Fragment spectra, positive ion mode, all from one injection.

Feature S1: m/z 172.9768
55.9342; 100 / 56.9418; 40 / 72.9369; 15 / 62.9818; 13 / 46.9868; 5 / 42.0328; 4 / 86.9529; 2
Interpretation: Likely inorganic or metal-containing ion. Estimated probability 0.80. RT = 19.7 min

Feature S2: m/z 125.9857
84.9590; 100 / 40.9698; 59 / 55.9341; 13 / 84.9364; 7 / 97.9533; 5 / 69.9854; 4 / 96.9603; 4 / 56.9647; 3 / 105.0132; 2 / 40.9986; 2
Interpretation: Likely inorganic or metal-containing ion. Estimated probability 0.80. RT = 19.7 min

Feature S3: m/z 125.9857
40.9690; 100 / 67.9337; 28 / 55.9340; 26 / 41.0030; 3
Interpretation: Likely inorganic or metal-containing ion. A better scan would help confirm this. Estimated probability 0.76. RT = 19.7 min

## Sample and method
Source: Aspergillus section Flavi
Mass spectrometer: Agilent Quadrupole Time-of-Flight LC/MS
Time: 7 days
Medium: Czapek yeast agar (CYA)
Extract: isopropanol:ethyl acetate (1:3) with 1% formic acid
Material: agar culture plugs
Title: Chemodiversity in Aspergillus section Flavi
